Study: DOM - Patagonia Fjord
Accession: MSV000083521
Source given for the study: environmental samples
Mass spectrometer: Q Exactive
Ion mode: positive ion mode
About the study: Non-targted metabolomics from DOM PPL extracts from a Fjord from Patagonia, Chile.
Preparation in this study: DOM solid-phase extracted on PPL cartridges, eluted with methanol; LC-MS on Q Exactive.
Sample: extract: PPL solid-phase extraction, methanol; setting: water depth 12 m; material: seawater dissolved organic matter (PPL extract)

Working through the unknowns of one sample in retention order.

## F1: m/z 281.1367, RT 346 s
123.0804 8
125.0597 7 C7H9O2+ (loss of C6H13NaO3)
165.0910 13 C10H13O2+ (loss of C3H9NaO3)
175.1117 7 C12H15O+ (loss of CH7NaO4)
183.1016 20 C10H15O3+ (loss of C3H7NaO2)
203.1064 10 C13H15O2+ (loss of H7NaO3)
205.1203 7 C11H18NaO2+ (loss of C2H4O3)
217.1224 7
221.1163 8 C13H17O3+ (loss of H5NaO2)
235.1326 9
245.1172 7
249.1103 8 C12H18NaO4+ (loss of CH4O)
263.1277 13
281.1361 100 precursor
Annotation?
Likely formula C13H22O5 ([M+Na]+, ion C13H22NaO5+). This scan alone may not settle the call. Confidence 0.70.

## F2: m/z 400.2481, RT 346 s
99.0440 2 C5H7O2+
109.0647 1
144.0807 2 C10H10N+
187.1350 2
200.1433 16 C14H18N+
212.1432 2 C15H18N+ (loss of C9H16O4)
214.1590 7 C15H20N+ (loss of C9H14O4)
215.1670 37 C15H21N+•
270.2215 4 C19H28N+ (loss of C5H6O4)
319.1540 2
347.1483 2
347.1860 2
365.1594 3
400.2483 100 precursor
What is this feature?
Ion formula probably C24H34NO4+. Confidence 0.90.

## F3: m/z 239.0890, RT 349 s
85.0285 17 C4H5O2+ (loss of C6H11NaO3)
93.0699 8 C7H9+ (loss of C3H7NaO5)
95.0491 9 C6H7O+ (loss of C4H9NaO4)
95.0855 33 C7H11+ (loss of C3H5NaO5)
97.0648 23 C6H9O+ (loss of C4H7NaO4)
107.0855 10 C8H11+ (loss of C2H5NaO5)
109.1012 37 C8H13+ (loss of C2H3NaO5)
111.0804 15 C7H11O+ (loss of C3H5NaO4)
137.0960 100 C9H13O+ (loss of CH3NaO4)
153.0909 9 C9H13O2+ (loss of CH3NaO3)
155.1066 50 C9H15O2+ (loss of CHNaO3)
179.1065 9
181.0858 19 C10H13O3+ (loss of H3NaO2)
239.0889 10 precursor
Best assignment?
Likely formula C10H16O5 ([M+Na]+, ion C10H16NaO5+). Another ion of the same compound would help confirm this. Confidence 0.76.

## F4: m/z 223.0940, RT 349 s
95.0492 12 C6H7O+ (loss of C4H9NaO3)
99.0440 16 C5H7O2+ (loss of C5H9NaO2)
107.0856 14 C8H11+ (loss of C2H5NaO4)
111.0440 17 C6H7O2+ (loss of C4H9NaO2)
119.0855 11 C9H11+ (loss of CH5NaO4)
123.0804 19
135.0803 16 C9H11O+ (loss of CH5NaO3)
149.0597 21 C9H9O2+ (loss of CH7NaO2)
159.1167 12
163.0752 17 C10H11O2+ (loss of H5NaO2)
163.1117 21
177.1272 11
205.1223 21
223.0942 100 precursor
Identity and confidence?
Likely formula C10H16O4 ([M+Na]+, ion C10H16NaO4+). Confidence 0.80.

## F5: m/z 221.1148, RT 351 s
105.0698 8 C8H9+ (loss of C3H9NaO3)
109.0649 6 C7H9O+ (loss of C4H9NaO2)
119.0855 7 C9H11+ (loss of C2H7NaO3)
123.0804 7
133.1010 9 C10H13+ (loss of CH5NaO3)
137.0596 5 C8H9O2+ (loss of C3H9NaO)
161.0961 15 C11H13O+ (loss of H5NaO2)
163.0753 5
163.1115 5 C11H15O+ (loss of H3NaO2)
175.1116 10
179.1065 7 C11H15O2+ (loss of H3NaO)
203.1061 9
203.1432 5
221.1151 100 precursor
What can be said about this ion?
Likely formula C11H18O3 ([M+Na]+, ion C11H18NaO3+). This scan alone may not settle the call. Confidence 0.77.

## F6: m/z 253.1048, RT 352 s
81.0312 13 C3H6NaO+ (loss of C8H12O4)
93.0311 18 C4H6NaO+ (loss of C7H12O4)
107.0466 10 C5H8NaO+ (loss of C6H10O4)
123.0416 85 C5H8NaO2+ (loss of C6H10O3)
136.0494 45
149.0573 24 C7H10NaO2+ (loss of C4H8O3)
165.0889 18 C8H14NaO2+ (loss of C3H4O3)
175.1118 13
179.0678 100 C8H12NaO3+ (loss of C3H6O2)
193.1219 11
194.0912 58
195.1013 13 C11H15O3+ (loss of H3NaO2)
235.1328 13
253.1047 36 precursor
Identity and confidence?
Likely formula C11H18O5 ([M+Na]+, ion C11H18NaO5+). Another ion of the same compound would help confirm this. Confidence 0.82.

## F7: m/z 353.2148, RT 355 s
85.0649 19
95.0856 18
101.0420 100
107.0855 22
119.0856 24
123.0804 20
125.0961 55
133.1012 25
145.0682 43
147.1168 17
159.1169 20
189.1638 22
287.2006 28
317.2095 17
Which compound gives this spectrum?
Low-mass fragments fit 159.1169 C12H15+, 147.1168 C11H15+, 133.1012 C10H13+, 125.0961 C8H13O+, 119.0856 C9H11+, 107.0855 C8H11+, 95.0856 C7H11+, 85.0649 C5H9O+. Candidate ion formulas, none certain: C20H33O3S+ (score 0.44, explains 96%). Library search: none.

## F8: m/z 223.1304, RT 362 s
99.0441 3 C5H7O2+ (loss of C6H13NaO)
107.0855 5 C8H11+ (loss of C3H9NaO3)
119.0854 4 C9H11+ (loss of C2H9NaO3)
121.1011 3
123.0804 6
135.0804 5 C9H11O+ (loss of C2H9NaO2)
145.1011 3 C11H13+ (loss of H7NaO3)
149.0960 4 C10H13O+ (loss of CH7NaO2)
163.0752 5
163.1117 6 C11H15O+ (loss of H5NaO2)
165.0910 5
205.0066 23
205.1222 6
223.1305 100 precursor
Which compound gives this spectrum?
Ion formula probably C11H20NaO3+. The call may need more than this one scan. Confidence 0.79.

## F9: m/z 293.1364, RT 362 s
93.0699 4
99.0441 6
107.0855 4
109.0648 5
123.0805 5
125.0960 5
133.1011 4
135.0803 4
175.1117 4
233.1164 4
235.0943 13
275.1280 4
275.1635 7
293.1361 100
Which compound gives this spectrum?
Low-mass fragments fit 135.0803 C9H11O+, 133.1011 C10H13+, 125.0960 C8H13O+, 109.0648 C7H9O+, 107.0855 C8H11+, 99.0441 C5H7O2+, 93.0699 C7H9+. No confident formula. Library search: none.

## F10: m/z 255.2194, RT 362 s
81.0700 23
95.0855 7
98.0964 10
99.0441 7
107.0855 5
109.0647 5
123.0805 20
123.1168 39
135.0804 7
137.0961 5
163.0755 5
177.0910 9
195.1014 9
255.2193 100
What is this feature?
Low-mass fragments fit 98.0964 C6H12N+. No confident formula. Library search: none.

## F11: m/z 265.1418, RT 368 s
99.0440 6 C5H7O2+ (loss of C8H15NaO2)
113.0597 7 C6H9O2+ (loss of C7H13NaO2)
114.0631 6
145.1012 5 C11H13+ (loss of C2H9NaO4)
159.1168 6 C12H15+ (loss of CH7NaO4)
163.0753 6 C10H11O2+ (loss of C3H11NaO2)
177.0889 11 C9H14NaO2+ (loss of C4H8O2)
187.1118 6 C13H15O+ (loss of H7NaO3)
205.0839 20 C10H14NaO3+ (loss of C3H8O)
205.1222 8 C13H17O2+ (loss of H5NaO2)
219.1379 5
229.1222 5
247.1324 9
265.1413 100 precursor
Identity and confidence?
Likely formula C13H22O4 ([M+Na]+, ion C13H22NaO4+). Another ion of the same compound would help confirm this. Confidence 0.76.

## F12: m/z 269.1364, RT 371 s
85.0649 23 C5H9O+ (loss of C7H13NaO4)
93.0700 19 C7H9+ (loss of C5H13NaO5)
99.0441 32 C5H7O2+ (loss of C7H15NaO3)
107.0855 23 C8H11+ (loss of C4H11NaO5)
109.0649 27 C7H9O+ (loss of C5H13NaO4)
113.0597 19 C6H9O2+ (loss of C6H13NaO3)
123.0804 47
135.0804 19 C9H11O+ (loss of C3H11NaO4)
139.0753 20 C8H11O2+ (loss of C4H11NaO3)
149.0962 22 C10H13O+ (loss of C2H9NaO4)
175.1119 22 C12H15O+ (loss of H7NaO4)
191.1066 28 C12H15O2+ (loss of H7NaO3)
233.1537 24
269.1362 100 precursor
What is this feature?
Ion formula probably C12H22NaO5+. Another ion of the same compound would help confirm this. Confidence 0.78.

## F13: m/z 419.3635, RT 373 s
84.0809 28 C5H10N+
93.0698 13 C7H9+
95.0490 14 C6H7O+
95.0855 12 C7H11+
99.0442 16 C5H7O2+
107.0856 11 C8H11+
109.0652 16 C7H9O+
114.0914 18 C6H12NO+
121.1011 12
133.1010 11 C10H13+
143.1179 68 C7H15N2O+
351.3010 20 C21H39N2O2+ (loss of C5H8)
401.1561 17
419.3612 100 precursor
Annotation?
Likely formula C26H46N2O2 ([M+H]+, ion C26H47N2O2+). This scan alone may not settle the call. Confidence 0.71.

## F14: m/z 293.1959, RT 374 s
93.0699 4
99.0441 4 C5H7O2+ (loss of C9H22O4)
101.0598 100 C5H9O2+ (loss of C9H20O4)
107.0855 3
109.0649 3
123.0805 5
165.0910 3
173.0963 3
187.1118 3
229.1227 4
233.1160 5
247.1330 3
275.1278 5
275.1638 4
What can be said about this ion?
Likely formula C14H28O6 ([M+H]+, ion C14H29O6+). Confidence 0.90.

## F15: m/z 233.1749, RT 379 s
81.0700 90 C6H9+ (loss of C6H16O4)
93.0699 46 C7H9+ (loss of C5H16O4)
97.0648 42 C6H9O+ (loss of C6H16O3)
99.0805 66 C6H11O+ (loss of C6H14O3)
107.0855 45 C8H11+ (loss of C4H14O4)
109.0260 100
115.0753 84 C6H11O2+ (loss of C6H14O2)
145.1012 47 C11H13+ (loss of CH12O4)
147.0782 53
157.1221 67 C9H17O2+ (loss of C3H8O2)
173.0960 71
173.1171 54 C9H17O3+ (loss of C3H8O)
175.1117 86
215.1428 42
Which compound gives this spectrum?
The ion is C12H25O4+. Confidence 0.97.

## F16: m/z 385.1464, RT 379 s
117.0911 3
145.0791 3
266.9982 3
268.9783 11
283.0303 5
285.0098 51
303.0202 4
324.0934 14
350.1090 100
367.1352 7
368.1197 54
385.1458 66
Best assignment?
Precursor loses NH3 to 368.1197, H2O + NH3 to 350.1090. No confident formula. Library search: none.

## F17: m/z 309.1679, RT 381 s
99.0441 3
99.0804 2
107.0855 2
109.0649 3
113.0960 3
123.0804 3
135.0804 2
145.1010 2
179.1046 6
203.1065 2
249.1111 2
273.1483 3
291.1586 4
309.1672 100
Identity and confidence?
Low-mass fragments fit 145.1010 C11H13+, 135.0804 C9H11O+, 113.0960 C7H13O+, 109.0649 C7H9O+, 107.0855 C8H11+, 99.0804 C6H11O+, 99.0441 C5H7O2+. No confident formula. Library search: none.

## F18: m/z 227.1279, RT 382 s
85.0285 55 C4H5O2+ (loss of C8H14O2)
95.0491 59 C6H7O+ (loss of C6H12O3)
95.0855 58 C7H11+ (loss of C5H8O4)
109.0648 90 C7H9O+ (loss of C5H10O3)
111.0804 64 C7H11O+ (loss of C5H8O3)
121.1011 59
123.0804 98
125.0960 72 C8H13O+ (loss of C4H6O3)
135.0804 61 C9H11O+ (loss of C3H8O3)
149.0961 88 C10H13O+ (loss of C2H6O3)
153.0910 100 C9H13O2+ (loss of C3H6O2)
163.1118 53 C11H15O+ (loss of CH2O2 + H2O)
167.1067 92 C10H15O2+ (loss of C2H4O2)
169.0859 62 C9H13O3+ (loss of C3H6O)
Identity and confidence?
Likely formula C12H18O4 ([M+H]+, ion C12H19O4+). Confidence 0.85.

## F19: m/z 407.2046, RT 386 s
93.0700 3 C7H9+
99.0441 2 C5H7O2+
107.0858 2 C8H11+
109.0648 3 C7H9O+
121.0649 2 C8H9O+
123.0805 2
135.0803 2 C9H11O+
173.0965 2 C12H13O+
233.1151 3 C12H18NaO3+ (loss of C8H14O4)
251.1255 34 C12H20NaO4+ (loss of C8H12O3)
293.1362 4 C14H22NaO5+ (loss of C6H10O2)
371.1861 2
389.1983 12
407.2048 100 precursor
What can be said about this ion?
Likely formula C20H32O7 ([M+Na]+, ion C20H32NaO7+). This scan alone may not settle the call. Confidence 0.85.

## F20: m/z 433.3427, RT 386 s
84.0810 30 C5H10N+
99.0442 8 C5H7O2+
107.0854 7 C8H11+
109.0650 7 C7H9O+
114.0915 22 C6H12NO+
123.0800 7
131.1180 8 C6H15N2O+
133.1010 7 C10H13+
135.0803 6 C9H11O+
143.1180 79 C7H15N2O+
149.0959 6 C10H13O+
189.1637 6 C14H21+
365.2804 26 C21H37N2O3+ (loss of C5H8)
433.3426 100 precursor
Annotation?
Ion formula probably C26H45N2O3+. Confidence 0.64.

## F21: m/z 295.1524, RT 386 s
99.0441 7 C5H7O2+ (loss of C7H12N6O)
109.0648 9 C7H9O+ (loss of C5H10N6O2)
119.0854 7
123.0416 39
123.0804 6
125.0960 6 C8H13O+ (loss of C4H6N6O2)
161.0960 6
167.1066 6
179.1043 42 C7H11N6+ (loss of C5H8O3)
221.1158 7 C11H15N3O2+•
223.0941 23 C8H11N6O2+ (loss of C4H8O)
235.1315 6
277.1429 7
295.1512 100 precursor
Which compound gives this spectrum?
Ion formula probably C12H19N6O3+. The call may need more than this one scan. Confidence 0.56.
Structure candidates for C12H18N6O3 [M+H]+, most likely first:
- Puromycin aminonucleoside, CN(C)c1ncnc2c1ncn2C1OC(CO)C(N)C1O 0.44
- CN(C)c1ncnc2c1ncn2C1OC(CO)C(O)C1N 0.03
- none of these 0.53

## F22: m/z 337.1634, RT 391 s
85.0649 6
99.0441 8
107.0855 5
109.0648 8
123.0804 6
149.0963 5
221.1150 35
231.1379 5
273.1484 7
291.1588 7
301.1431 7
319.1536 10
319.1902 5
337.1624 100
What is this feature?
Precursor loses H2O to 319.1536, 2 H2O to 301.1431. Low-mass fragments fit 149.0963 C10H13O+, 109.0648 C7H9O+, 107.0855 C8H11+, 99.0441 C5H7O2+, 85.0649 C5H9O+. No confident formula. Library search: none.

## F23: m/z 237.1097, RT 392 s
109.0648 9 C7H9O+ (loss of C4H9NaO3)
119.0856 7 C9H11+ (loss of C2H7NaO4)
123.0805 14
137.0962 16 C9H13O+ (loss of C2H5NaO3)
149.0236 8
149.0961 8 C10H13O+ (loss of CH5NaO3)
159.1170 12
161.0961 7 C11H13O+ (loss of H5NaO3)
177.0907 12 C11H13O2+ (loss of H5NaO2)
177.1274 7
179.1067 24 C11H15O2+ (loss of H3NaO2)
219.1026 6
219.1380 10
237.1100 100 precursor
What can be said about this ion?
Ion formula probably C11H18NaO4+. Confidence 0.59.

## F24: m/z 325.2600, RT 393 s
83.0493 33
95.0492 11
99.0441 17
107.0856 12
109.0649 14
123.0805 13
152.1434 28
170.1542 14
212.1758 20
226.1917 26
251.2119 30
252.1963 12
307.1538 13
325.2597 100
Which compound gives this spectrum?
Low-mass fragments fit 170.1542 C10H20NO+, 152.1434 C10H18N+, 109.0649 C7H9O+, 107.0856 C8H11+, 99.0441 C5H7O2+, 95.0492 C6H7O+, 83.0493 C5H7O+. Candidate ion formulas, none certain: C17H33N4O2+ (score 0.38, explains 83%). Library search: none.

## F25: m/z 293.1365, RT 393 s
99.0441 9 C5H7O2+ (loss of C9H15NaO3)
107.0857 7 C8H11+ (loss of C6H11NaO5)
109.0649 9 C7H9O+ (loss of C7H13NaO4)
123.0417 16 C5H8NaO2+ (loss of C9H14O3)
123.0805 9
125.0961 10 C8H13O+ (loss of C6H9NaO4)
159.1168 7 C12H15+ (loss of C2H7NaO5)
173.0960 7 C12H13O+ (loss of C2H9NaO4)
175.1120 7 C12H15O+ (loss of C2H7NaO4)
179.0682 17 C8H12NaO3+ (loss of C6H10O2)
233.1160 11
275.1279 9
275.1642 8
293.1363 100 precursor
Annotation?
Ion formula probably C14H22NaO5+. Confidence 0.64.

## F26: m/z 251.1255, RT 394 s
85.0649 12 C5H9O+ (loss of C7H11NaO3)
93.0699 20 C7H9+ (loss of C5H11NaO4)
99.0440 21 C5H7O2+ (loss of C7H13NaO2)
105.0698 10 C8H9+ (loss of C4H11NaO4)
109.0648 11 C7H9O+ (loss of C5H11NaO3)
123.0804 19
125.0961 19 C8H13O+ (loss of C4H7NaO3)
133.1011 18 C10H13+ (loss of C2H7NaO4)
151.1117 13 C10H15O+ (loss of C2H5NaO3)
153.0522 20 C6H10NaO3+ (loss of C6H10O)
169.1223 17 C10H17O2+ (loss of C2H3NaO2)
175.1117 18 C12H15O+ (loss of H5NaO3)
233.1535 17
251.1256 100 precursor
Annotation?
Likely formula C12H20O4 ([M+Na]+, ion C12H20NaO4+). Confidence 0.77.

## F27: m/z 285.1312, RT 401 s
97.0648 5 C6H9O+ (loss of C6H13NaO5)
109.0649 5 C7H9O+ (loss of C5H13NaO5)
111.0441 5 C6H7O2+ (loss of C6H15NaO4)
123.0804 10
165.0911 6 C10H13O2+ (loss of C2H9NaO4)
166.0944 5
183.1017 11 C10H15O3+ (loss of C2H7NaO3)
184.1049 18
189.1276 6
210.1205 9
213.0735 13 C8H14NaO5+ (loss of C4H8O)
250.1521 6
268.1624 8
285.1311 100 precursor
Which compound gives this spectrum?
Likely formula C12H22O6 ([M+Na]+, ion C12H22NaO6+). Another ion of the same compound would help confirm this. Confidence 0.72.

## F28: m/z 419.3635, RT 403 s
84.0809 28 C5H10N+
95.0855 3
112.0758 2
114.0913 20 C6H12NO+
119.0855 3 C9H11+
131.1180 5 C6H15N2O+
133.1012 3
143.1179 69 C7H15N2O+
147.1168 5 C11H15+
161.1323 2
203.1794 2
211.1801 3
351.3007 33 C21H39N2O2+ (loss of C5H8)
419.3630 100 precursor
Annotation?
Likely formula C26H46N2O2 ([M+H]+, ion C26H47N2O2+). Confidence 0.76.

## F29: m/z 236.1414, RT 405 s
81.0700 2
96.0211 8 C3H7KN+ (loss of C9H16O)
123.1169 8 C9H15+ (loss of C3H8KNO)
132.0809 7
136.0524 78 C6H11KN+ (loss of C6H12O)
142.1227 100 C8H16NO+ (loss of C4H7K)
162.0909 4
180.0788 5 C8H15KNO+ (loss of C4H8)
204.1021 4
236.1404 74 precursor
Best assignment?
Ion formula probably C12H23KNO+. Another ion of the same compound would help confirm this. Confidence 0.79.
